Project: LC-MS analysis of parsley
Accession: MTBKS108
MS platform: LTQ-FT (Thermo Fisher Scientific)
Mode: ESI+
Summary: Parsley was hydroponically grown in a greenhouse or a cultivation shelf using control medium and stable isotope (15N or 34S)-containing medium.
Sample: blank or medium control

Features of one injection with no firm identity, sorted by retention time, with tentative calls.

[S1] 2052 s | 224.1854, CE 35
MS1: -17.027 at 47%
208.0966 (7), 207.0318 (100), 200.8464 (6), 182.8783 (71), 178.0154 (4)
Reads as siloxane background ion. A better scan would help confirm this. Confidence 0.93.

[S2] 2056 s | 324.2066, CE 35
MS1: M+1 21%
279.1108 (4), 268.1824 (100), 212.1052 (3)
Ion formula probably C20H26N3O+. Confidence 0.81.
Assigned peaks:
- 268.1824 = C19H24O+•

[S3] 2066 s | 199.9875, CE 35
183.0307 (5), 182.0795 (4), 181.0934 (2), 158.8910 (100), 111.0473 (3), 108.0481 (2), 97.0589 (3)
Reads as inorganic or metal-containing ion. A better scan would help confirm this. Confidence 0.78.

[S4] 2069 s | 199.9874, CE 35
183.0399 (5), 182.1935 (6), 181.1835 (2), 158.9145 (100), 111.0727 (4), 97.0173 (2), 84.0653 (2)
Reads as inorganic or metal-containing ion. A better scan would help confirm this. Confidence 0.78.

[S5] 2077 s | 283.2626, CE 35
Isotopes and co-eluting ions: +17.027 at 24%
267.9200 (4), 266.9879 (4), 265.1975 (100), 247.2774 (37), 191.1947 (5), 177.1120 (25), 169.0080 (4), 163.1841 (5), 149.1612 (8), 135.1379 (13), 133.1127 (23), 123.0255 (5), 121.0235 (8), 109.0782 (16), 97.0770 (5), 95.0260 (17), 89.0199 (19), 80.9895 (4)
The ion is C18H35O2+. A better scan would help confirm this. Some main peaks are unassigned, so the spectrum may be mixed.

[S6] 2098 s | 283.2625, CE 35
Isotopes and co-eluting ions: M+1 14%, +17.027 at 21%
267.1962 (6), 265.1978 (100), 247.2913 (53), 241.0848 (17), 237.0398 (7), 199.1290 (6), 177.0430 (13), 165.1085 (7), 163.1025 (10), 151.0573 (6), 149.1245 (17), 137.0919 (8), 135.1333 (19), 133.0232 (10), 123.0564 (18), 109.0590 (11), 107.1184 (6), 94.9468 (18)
Ion formula probably C18H35O2+. Some main peaks are unassigned, so the spectrum may be mixed.

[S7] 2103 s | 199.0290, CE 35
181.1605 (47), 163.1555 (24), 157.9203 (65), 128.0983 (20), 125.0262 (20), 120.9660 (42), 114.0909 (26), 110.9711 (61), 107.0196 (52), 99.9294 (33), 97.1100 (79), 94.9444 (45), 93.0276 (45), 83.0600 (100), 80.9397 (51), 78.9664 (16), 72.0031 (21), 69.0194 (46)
Not annotated.

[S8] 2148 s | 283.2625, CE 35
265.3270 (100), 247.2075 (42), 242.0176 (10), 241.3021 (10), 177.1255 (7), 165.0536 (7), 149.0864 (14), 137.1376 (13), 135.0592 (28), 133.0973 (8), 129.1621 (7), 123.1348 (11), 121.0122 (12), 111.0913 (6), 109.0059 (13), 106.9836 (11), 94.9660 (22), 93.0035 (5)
No confident match or formula.

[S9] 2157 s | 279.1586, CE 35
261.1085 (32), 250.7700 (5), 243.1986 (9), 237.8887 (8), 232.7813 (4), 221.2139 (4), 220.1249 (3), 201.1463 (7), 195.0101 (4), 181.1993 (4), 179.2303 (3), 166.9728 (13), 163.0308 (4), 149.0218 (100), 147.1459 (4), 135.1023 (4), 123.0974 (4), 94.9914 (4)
Ion formula probably C16H23O4+. Some main peaks are unassigned, so the spectrum may be mixed.

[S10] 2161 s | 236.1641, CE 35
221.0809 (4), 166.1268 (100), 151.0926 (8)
Ion formula probably C14H22NO2+. Some main peaks are unassigned, so the spectrum may be mixed.

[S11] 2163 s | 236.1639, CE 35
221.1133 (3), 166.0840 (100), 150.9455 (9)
Ion formula probably C14H22NO2+. Some main peaks are unassigned, so the spectrum may be mixed.

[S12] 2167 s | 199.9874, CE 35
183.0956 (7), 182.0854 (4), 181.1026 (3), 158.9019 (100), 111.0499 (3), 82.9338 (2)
Reads as inorganic or metal-containing ion. A better scan would help confirm this. Confidence 0.78. The spectrum may be mixed.

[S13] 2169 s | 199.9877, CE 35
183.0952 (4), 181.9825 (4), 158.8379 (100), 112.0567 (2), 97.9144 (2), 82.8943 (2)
Reads as inorganic or metal-containing ion. A better scan would help confirm this. Confidence 0.78.

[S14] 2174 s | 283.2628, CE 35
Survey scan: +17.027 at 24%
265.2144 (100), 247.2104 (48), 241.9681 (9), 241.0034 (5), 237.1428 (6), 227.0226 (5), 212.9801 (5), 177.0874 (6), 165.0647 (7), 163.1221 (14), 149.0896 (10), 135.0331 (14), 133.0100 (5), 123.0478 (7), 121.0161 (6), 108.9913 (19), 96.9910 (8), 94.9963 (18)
Ion formula probably C18H35O2+. Some main peaks are unassigned, so the spectrum may be mixed.

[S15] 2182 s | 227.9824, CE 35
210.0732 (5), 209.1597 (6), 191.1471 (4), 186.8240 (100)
Reads as inorganic or metal-containing ion. A better scan would help confirm this. Confidence 0.78.

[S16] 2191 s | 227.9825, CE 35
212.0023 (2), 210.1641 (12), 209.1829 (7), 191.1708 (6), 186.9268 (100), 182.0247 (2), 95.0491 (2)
Reads as inorganic or metal-containing ion. Confidence 0.80.

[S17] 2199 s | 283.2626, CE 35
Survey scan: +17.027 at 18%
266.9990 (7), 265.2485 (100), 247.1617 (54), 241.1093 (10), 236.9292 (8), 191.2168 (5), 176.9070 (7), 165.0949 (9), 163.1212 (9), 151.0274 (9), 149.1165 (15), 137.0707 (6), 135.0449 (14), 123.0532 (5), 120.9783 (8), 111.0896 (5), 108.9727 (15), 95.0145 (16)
Ion formula probably C18H35O2+.

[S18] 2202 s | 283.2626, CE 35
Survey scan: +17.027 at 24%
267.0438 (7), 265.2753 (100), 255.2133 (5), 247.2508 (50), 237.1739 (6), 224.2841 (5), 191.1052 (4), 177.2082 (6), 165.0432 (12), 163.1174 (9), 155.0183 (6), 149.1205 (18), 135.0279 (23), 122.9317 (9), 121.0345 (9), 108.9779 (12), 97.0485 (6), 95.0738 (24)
The ion is C18H35O2+. A better scan would help confirm this. Some main peaks are unassigned, so the spectrum may be mixed.

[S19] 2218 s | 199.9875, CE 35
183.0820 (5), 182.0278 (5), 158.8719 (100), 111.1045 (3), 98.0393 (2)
Reads as inorganic or metal-containing ion. Confidence 0.80.

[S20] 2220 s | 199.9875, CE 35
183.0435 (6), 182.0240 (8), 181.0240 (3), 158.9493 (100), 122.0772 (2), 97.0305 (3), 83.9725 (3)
Reads as inorganic or metal-containing ion. A better scan would help confirm this. Confidence 0.78. The spectrum may be mixed.

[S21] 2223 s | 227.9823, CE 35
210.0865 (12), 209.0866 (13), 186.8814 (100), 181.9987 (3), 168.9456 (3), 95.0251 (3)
Reads as inorganic or metal-containing ion. A better scan would help confirm this. Confidence 0.78.

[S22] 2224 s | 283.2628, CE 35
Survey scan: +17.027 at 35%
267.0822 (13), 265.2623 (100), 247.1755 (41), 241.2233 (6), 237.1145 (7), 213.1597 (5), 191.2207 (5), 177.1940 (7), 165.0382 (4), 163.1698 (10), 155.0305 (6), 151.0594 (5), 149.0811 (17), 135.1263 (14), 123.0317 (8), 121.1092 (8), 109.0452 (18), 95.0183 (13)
Ion formula probably C18H35O2+. Some main peaks are unassigned, so the spectrum may be mixed.

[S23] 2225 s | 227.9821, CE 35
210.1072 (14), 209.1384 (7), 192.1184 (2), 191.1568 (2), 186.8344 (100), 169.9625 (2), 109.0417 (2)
Reads as inorganic or metal-containing ion. Confidence 0.80.

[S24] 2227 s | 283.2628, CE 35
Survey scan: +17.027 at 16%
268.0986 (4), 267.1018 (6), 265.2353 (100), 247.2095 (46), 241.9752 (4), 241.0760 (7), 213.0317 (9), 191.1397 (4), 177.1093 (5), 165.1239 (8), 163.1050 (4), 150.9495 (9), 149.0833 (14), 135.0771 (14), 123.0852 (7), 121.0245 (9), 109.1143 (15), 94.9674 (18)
Ion formula probably C18H35O2+. Some main peaks are unassigned, so the spectrum may be mixed.

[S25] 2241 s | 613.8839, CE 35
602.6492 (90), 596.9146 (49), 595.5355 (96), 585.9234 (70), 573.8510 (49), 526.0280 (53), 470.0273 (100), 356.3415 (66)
Reads as inorganic or metal-containing ion. Confidence 0.65.
